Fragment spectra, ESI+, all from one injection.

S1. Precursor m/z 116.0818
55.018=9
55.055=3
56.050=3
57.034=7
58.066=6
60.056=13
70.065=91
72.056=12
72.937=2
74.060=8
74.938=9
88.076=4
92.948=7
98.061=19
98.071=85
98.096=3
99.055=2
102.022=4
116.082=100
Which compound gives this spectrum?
Ion formula C4H10N3O+; adduct and structure open. Eluted at 20 s.

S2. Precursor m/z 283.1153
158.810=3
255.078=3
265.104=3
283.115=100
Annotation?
Tentative composition C12H20NaO6+. Eluted at 37 s.

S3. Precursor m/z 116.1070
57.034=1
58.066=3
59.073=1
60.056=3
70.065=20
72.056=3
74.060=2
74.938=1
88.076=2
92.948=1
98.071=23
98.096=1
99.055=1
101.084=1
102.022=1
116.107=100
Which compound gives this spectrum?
Ion formula C6H14NO+; adduct and structure open. Eluted at 18 s.

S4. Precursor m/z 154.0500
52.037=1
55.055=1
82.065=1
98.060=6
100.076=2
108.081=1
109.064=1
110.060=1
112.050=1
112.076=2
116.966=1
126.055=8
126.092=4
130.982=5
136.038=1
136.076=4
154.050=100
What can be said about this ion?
Likely formula C7H7NO3 ([M+H]+, ion C7H8NO3+). Eluted at 35 s.

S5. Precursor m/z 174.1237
57.045=1 (C2H5N2+)
58.066=2 (C3H8N+)
59.073=1
60.081=8 (C3H10N+)
69.070=1 (C5H9+)
71.061=10 (C3H7N2+)
86.060=5 (C4H8NO+ (loss of C3H8N2O))
87.044=16 (C4H7O2+ (loss of C3H9N3))
88.087=3 (C3H10N3+ (loss of C4H6O2))
104.071=8 (C4H10NO2+ (loss of C3H6N2))
114.055=2 (C5H8NO2+ (loss of C2H8N2))
114.091=3 (C6H12NO+ (loss of CH4N2O))
114.111=3
115.095=6
128.071=2 (C6H10NO2+ (loss of CH6N2))
130.065=5
146.060=8
156.065=1
156.114=2 (C7H14N3O+ (loss of H2O))
157.117=4
174.124=100 (C7H16N3O2+ (precursor))
What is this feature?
Likely formula C7H15N3O2 ([M+H]+, ion C7H16N3O2+). (p = 0.88). Eluted at 24 s.

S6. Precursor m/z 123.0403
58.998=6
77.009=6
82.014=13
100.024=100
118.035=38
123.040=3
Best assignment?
Likely magnesium adduct ion: MgC4H7N2O+. (p = 0.89). Eluted at 15 s.

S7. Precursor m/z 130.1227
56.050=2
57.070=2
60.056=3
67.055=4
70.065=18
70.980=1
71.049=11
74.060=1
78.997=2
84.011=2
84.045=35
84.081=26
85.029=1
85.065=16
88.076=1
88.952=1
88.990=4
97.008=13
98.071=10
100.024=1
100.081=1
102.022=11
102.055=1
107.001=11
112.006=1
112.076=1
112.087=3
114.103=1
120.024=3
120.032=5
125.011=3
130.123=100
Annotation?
Tentative composition C7H16NO+. Eluted at 21 s.

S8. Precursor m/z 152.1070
59.073=1
79.054=1
94.065=1 (C6H8N+ (loss of C3H6O))
100.025=1
101.026=1
106.004=1
106.065=1 (C7H8N+ (loss of C2H6O))
106.072=1
107.049=1
107.960=1
108.081=2 (C7H10N+ (loss of C2H4O))
109.051=1
110.035=2
110.060=1 (C6H8NO+ (loss of C3H6))
124.039=1
124.076=5 (C7H10NO+ (loss of C2H4))
128.045=3
128.986=1
129.020=2
134.096=17 (C9H12N+ (loss of H2O))
135.030=2
136.076=1
137.084=2 (C8H11NO+•)
137.094=1
152.107=100 (C9H14NO+ (precursor))
Identity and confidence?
Likely formula C9H13NO ([M+H]+, ion C9H14NO+). (p = 0.76). Eluted at 25 s.

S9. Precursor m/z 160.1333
55.055=9 (C4H7+)
57.045=10
58.066=8 (C3H8N+)
60.081=20 (C3H10N+)
70.065=4 (C4H8N+ (loss of C4H10O2))
71.061=2
74.072=8
83.049=5 (C5H7O+ (loss of C3H11NO))
86.060=26 (C4H8NO+ (loss of C4H10O))
87.044=32 (C4H7O2+ (loss of C4H11N))
88.076=8 (C4H10NO+ (loss of C4H8O))
90.091=2
96.081=12 (C6H10N+ (loss of C2H8O2))
98.096=15 (C6H12N+ (loss of C2H6O2))
100.076=3
101.060=33 (C5H9O2+ (loss of C3H9N))
104.071=29 (C4H10NO2+ (loss of C4H8))
113.964=5
114.055=81
114.091=29 (C6H12NO+ (loss of C2H6O))
116.047=6
125.071=9
142.086=18
142.097=3
160.133=100 (C8H18NO2+ (precursor))
What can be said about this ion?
Ion formula C8H18NO2+; adduct and structure open. (p = 0.99). Eluted at 22 s.

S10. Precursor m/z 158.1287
56.050=4 (C3H6N+)
58.066=11 (C3H8N+)
67.055=1
69.070=2
70.065=18 (C4H8N+ (loss of C3H8N2O))
71.049=30 (C4H7O+ (loss of C3H9N3))
71.061=10 (C3H7N2+ (loss of C4H9NO))
78.997=5
84.045=3 (C4H6NO+ (loss of C3H10N2))
84.081=4 (C5H10N+ (loss of C2H6N2O))
88.076=7 (C4H10NO+ (loss of C3H6N2))
88.087=11 (C3H10N3+ (loss of C4H6O))
91.015=1
97.008=26
97.076=4 (C5H9N2+ (loss of C2H7NO))
98.060=18 (C5H8NO+ (loss of C2H8N2))
98.096=14 (C6H12N+ (loss of CH4N2O))
99.044=2
106.992=25
112.076=6 (C6H10NO+ (loss of CH6N2))
112.087=4 (C5H10N3+ (loss of C2H6O))
112.111=4
116.071=15
123.117=2
124.078=2
125.002=55
126.103=71 (C6H12N3+ (loss of CH4O))
130.008=2
134.973=2
140.071=2
140.107=3
158.129=100 (C7H16N3O+ (precursor))
Identity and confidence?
Tentative composition C7H16N3O+. (p = 0.55). Eluted at 25 s.

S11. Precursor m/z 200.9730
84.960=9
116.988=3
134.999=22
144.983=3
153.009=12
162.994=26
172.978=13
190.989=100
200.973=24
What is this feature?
Likely calcium adduct ion: CaC8H3NO3+. (p = 0.93). Eluted at 16 s.

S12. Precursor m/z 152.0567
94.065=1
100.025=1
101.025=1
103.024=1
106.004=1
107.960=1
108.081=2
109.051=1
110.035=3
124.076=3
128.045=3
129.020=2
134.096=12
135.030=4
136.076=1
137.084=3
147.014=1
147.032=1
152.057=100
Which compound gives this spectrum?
Ion formula C5H6N5O+; adduct and structure open. A better scan would help confirm this. Eluted at 23 s.

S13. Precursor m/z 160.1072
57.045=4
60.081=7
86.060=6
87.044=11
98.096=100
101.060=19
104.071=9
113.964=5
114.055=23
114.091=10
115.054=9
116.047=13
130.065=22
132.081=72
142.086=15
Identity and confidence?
Low-mass fragments fit 114.091 C6H12NO+, 114.055 C5H8NO2+, 104.071 C4H10NO2+, 101.060 C5H9O2+, 87.044 C4H7O2+, 86.060 C4H8NO+, 60.081 C3H10N+. Eluted at 27 s.

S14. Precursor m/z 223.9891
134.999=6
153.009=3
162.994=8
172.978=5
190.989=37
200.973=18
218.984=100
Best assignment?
Likely metal adduct ion. (p = 0.58). Eluted at 15 s.

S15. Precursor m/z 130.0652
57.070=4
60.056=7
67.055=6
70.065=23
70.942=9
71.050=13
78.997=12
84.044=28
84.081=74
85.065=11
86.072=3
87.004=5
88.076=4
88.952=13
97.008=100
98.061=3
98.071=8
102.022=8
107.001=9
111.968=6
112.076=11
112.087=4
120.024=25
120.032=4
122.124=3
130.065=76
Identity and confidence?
Ion formula C9H8N+; adduct and structure open. A better scan would help confirm this. Much of the strong signal is not assigned to this ion. Eluted at 29 s.

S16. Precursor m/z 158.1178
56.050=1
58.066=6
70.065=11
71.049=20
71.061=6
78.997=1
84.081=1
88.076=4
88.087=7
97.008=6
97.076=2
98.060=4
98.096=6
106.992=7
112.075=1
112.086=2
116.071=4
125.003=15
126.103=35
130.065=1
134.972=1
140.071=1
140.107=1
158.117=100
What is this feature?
Tentative composition C8H16NO2+. Eluted at 23 s.

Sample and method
Source given for the study: environmental samples
Instrument: Q Exactive
Study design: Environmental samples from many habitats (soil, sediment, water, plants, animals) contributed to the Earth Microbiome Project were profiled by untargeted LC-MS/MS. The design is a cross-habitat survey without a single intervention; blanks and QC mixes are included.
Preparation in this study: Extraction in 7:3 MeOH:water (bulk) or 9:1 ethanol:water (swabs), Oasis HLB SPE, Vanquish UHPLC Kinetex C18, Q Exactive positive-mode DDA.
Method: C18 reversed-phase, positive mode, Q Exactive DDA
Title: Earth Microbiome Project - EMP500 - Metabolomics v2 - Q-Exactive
